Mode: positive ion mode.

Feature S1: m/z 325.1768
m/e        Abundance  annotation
83.083     87
124.074    90
136.077    263
164.070    999        C9H10NO2+
165.074    128
182.081    877        C9H12NO3+
183.081    153
184.087    96
198.892    75
247.059    71
Best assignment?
C16H25N2O5+; most likely C16H24N2O5 as [M+H]+. No structure assigned. This scan alone may not settle the call. Estimated probability 0.72. Elutes at 153 s.

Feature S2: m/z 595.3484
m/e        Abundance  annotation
166.085    127        C9H12NO2+
211.120    77
212.129    70         C11H18NO3+
343.163    87         C19H23N2O4+
345.180    396        C19H25N2O4+
346.180    109        C23H24NO2+
470.265    155
471.253    69         C31H35O4+
593.337    171
595.350    999        C33H47N4O6+ (precursor)
Annotation?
Ion formula probably C33H47N4O6+. Likely class: Tetrapyrroles and derivatives. Estimated probability 0.60. Elutes at 172 s.

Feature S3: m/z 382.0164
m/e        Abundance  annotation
101.015    29
145.007    999        C4H5N2O2S+ (*Nc1ncc(C(=O)O)s1)
146.010    37
146.998    35
153.002    47
170.985    272        C5H3N2O3S+ (*C(=O)Nc1ncc(C(=O)O)s1)
210.021    48         C9H8NO3S+ (*C1=C(O)c2ccccc2S(=O)(=O)N1C)
212.032    38
214.027    36
382.015    241        C14H12N3O6S2+ (precursor)
Best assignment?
Likely 5'-Carboxy meloxicam, CN1C(C(=O)Nc2ncc(C(=O)O)s2)=C(O)c2ccccc2S1(=O)=O (C14H11N3O6S2, [M+H]+). Estimated probability 0.77. Elutes at 183 s.
Structure candidates for C14H11N3O6S2 [M+H]+, most likely first: 77% 5'-Carboxy meloxicam, CN1C(C(=O)Nc2ncc(C(=O)O)s2)=C(O)c2ccccc2S1(=O)=O | 23% none of these

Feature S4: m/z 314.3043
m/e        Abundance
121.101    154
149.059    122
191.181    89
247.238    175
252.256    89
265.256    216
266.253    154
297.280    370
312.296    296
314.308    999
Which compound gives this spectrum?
Unknown. Elutes at 252 s.

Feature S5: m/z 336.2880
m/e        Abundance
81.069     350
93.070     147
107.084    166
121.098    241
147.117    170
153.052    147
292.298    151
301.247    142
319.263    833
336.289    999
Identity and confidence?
Ion formula C21H38NO2+; adduct and structure open. Elutes at 346 s.

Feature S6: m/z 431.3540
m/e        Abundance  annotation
95.085     192        C7H11+
97.060     100
99.077     133
151.075    999        C9H11O2+
165.094    247
188.092    118
217.112    147
221.117    173        C13H17O3+
243.198    129
431.350    520        C28H47O3+ (precursor)
Best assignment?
Ion formula probably C28H47O3+. This scan alone may not settle the call. Estimated probability 0.83. Elutes at 349 s.

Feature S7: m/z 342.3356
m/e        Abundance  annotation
85.098     45
86.095     166        C5H12N+
104.107    999        C5H14NO+
109.097    53
130.935    51
138.040    53
169.035    49
269.698    68
324.325    87         C21H42NO+ (loss of H2O)
342.333    503        C21H44NO2+ (precursor)
Which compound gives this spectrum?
Ion formula C21H44NO2+; adduct and structure open. This scan alone may not settle the call. Estimated probability 0.98. Elutes at 392 s.

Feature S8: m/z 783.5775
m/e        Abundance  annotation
400.275    23
401.267    141        C25H37O4+
402.259    21
403.283    999        C25H39O4+
404.285    228
405.294    47
Identity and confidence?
Ion formula probably C48H79O8+. This scan alone may not settle the call. Estimated probability 0.78. Elutes at 395 s.

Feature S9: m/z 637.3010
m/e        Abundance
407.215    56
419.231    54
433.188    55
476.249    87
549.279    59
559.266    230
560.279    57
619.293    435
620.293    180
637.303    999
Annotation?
Ion formula probably C37H41N4O6+. Elutes at 449 s.

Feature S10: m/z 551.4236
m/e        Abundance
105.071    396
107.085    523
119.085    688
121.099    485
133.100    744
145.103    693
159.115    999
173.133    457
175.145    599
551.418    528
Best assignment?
Fragments with one fitting formula: 173.133 C13H17+, 133.100 C10H13+, 119.085 C9H11+, 107.085 C8H11+. Elutes at 467 s.

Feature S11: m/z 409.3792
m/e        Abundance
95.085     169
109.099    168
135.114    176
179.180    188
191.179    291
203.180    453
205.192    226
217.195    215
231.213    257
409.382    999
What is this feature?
Possibly a dimer of the ion at 205.192. Fragments with one fitting formula: 95.085 C7H11+. Elutes at 584 s.

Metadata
Organism: Homo sapiens
Acquired on: maXis
Clinical group: healthy
Method: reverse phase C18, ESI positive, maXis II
Extract: methanol-water (1:1)
Material: feces
Data set: twin study
Accession: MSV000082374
